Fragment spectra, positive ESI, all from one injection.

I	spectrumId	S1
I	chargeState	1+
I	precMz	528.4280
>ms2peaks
494.4024;22%
493.3891;53% [C30H53O5+ (loss of H2O + NH3)]
489.3309;15%
375.2121;15%
210.1215;13%
209.1172;100% [C12H17O3+]
191.1073;31% [C12H15O2+]
167.1088;23%
163.1133;8%
149.0966;29% [C10H13O+]
142.9405;18%
133.0874;19%
129.0558;7% [C6H9O3+]
121.0657;9% [C8H9O+]
109.1025;18%
101.0601;8% [C5H9O2+]
95.0863;7% [C7H11+]
89.0598;28%
81.0700;34% [C6H9+]
73.0292;18% [C3H5O2+]
71.0862;18% [C5H11+]
57.0707;18% [C4H9+]
//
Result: C30H58NO6+; most likely C30H54O6 as [M+NH4]+. No structure assigned. A better scan would help confirm this. It comes off at 6.0 min.

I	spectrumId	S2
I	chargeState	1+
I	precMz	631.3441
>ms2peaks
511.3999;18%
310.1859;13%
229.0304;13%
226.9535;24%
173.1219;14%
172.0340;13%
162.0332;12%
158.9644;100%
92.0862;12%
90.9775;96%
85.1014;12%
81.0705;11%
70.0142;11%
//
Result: By mass alone: 85.1014 C6H13+, 81.0705 C6H9+. It comes off at 6.1 min.

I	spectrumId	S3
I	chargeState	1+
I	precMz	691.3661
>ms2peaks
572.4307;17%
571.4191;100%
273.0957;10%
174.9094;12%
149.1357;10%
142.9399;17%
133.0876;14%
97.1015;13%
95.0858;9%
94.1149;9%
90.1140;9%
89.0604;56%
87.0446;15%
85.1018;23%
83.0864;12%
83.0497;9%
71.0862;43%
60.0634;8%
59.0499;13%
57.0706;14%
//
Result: By mass alone: 97.1015 C7H13+, 95.0858 C7H11+, 89.0604 C4H9O2+, 87.0446 C4H7O2+, 85.1018 C6H13+, 83.0864 C6H11+, 71.0862 C5H11+, 59.0499 C3H7O+, 57.0706 C4H9+. It comes off at 5.9 min.

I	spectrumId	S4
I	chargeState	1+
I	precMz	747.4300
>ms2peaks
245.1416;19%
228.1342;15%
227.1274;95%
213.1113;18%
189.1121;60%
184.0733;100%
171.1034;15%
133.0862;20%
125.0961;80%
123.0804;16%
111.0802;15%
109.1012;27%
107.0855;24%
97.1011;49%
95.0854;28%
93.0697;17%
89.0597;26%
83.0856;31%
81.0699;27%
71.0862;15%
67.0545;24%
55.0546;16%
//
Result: By mass alone: 109.1012 C8H13+, 107.0855 C8H11+, 97.1011 C7H13+, 95.0854 C7H11+, 93.0697 C7H9+, 89.0597 C4H9O2+, 83.0856 C6H11+, 81.0699 C6H9+, 71.0862 C5H11+, 67.0545 C5H7+, 55.0546 C4H7+. It comes off at 5.2 min.

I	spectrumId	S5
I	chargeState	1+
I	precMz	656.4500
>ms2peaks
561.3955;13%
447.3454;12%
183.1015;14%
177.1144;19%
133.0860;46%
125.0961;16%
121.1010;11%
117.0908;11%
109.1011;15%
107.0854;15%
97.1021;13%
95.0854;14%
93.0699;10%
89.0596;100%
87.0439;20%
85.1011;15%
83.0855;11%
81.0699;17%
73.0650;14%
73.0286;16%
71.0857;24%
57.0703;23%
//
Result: By mass alone: 121.1010 C9H13+, 109.1011 C8H13+, 107.0854 C8H11+, 97.1021 C7H13+, 95.0854 C7H11+, 93.0699 C7H9+, 89.0596 C4H9O2+, 87.0439 C4H7O2+, 85.1011 C6H13+, 83.0855 C6H11+, 81.0699 C6H9+, 73.0286 C3H5O2+, 71.0857 C5H11+, 57.0703 C4H9+. It comes off at 5.6 min.

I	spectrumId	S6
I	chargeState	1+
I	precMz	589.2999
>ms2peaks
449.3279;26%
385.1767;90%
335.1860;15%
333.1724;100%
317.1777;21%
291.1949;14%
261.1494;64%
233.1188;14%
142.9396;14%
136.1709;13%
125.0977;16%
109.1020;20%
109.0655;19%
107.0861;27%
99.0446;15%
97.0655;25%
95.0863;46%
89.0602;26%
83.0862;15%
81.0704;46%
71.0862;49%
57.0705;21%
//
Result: By mass alone: 109.1020 C8H13+, 109.0655 C7H9O+, 107.0861 C8H11+, 97.0655 C6H9O+, 95.0863 C7H11+, 89.0602 C4H9O2+, 83.0862 C6H11+, 81.0704 C6H9+, 71.0862 C5H11+, 57.0705 C4H9+. It comes off at 5.8 min.

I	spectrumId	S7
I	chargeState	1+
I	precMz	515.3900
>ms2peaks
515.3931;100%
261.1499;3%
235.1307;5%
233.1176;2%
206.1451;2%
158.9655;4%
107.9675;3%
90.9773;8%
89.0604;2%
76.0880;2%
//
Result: By mass alone: 89.0604 C4H9O2+, 76.0880 C2H10N3+. It comes off at 6.0 min.

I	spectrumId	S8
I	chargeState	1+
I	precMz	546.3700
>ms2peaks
450.3958;13%
449.3846;45% [C25H53O6+ (loss of H3NO3S)]
447.3533;3%
411.2226;3%
343.2257;8%
299.2988;3%
239.1485;15% [C10H23O6+]
177.1148;9%
134.0902;3%
133.0860;57% [C6H13O3+]
90.9772;3%
90.0634;4%
89.0597;100% [C4H9O2+]
85.1011;17% [C6H13+]
83.0861;5% [C6H11+]
71.0857;18% [C5H11+]
57.0703;21% [C4H9+]
57.0681;4%
//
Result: [M+NH4]+ of C25H52O9S; a weak lead is CCCCCCCCCCCCCCCOCCOCCOCCOCCOCCOS(=O)(=O)O or something close to it. Class: Organic sulfuric acids and derivatives. It comes off at 6.0 min.
Possible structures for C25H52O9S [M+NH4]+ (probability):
  CCCCCCCCCCCCCCCOCCOCCOCCOCCOCCOS(=O)(=O)O (0.70)
  other (0.30)

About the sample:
Organism or sample type: Homo sapiens
Acquired on: Q Exactive
Preparation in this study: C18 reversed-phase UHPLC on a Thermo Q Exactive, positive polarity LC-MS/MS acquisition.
Material: feces
Method: C18 RP-UHPLC, positive mode, Q Exactive
Dataset: ONR HumanStudy
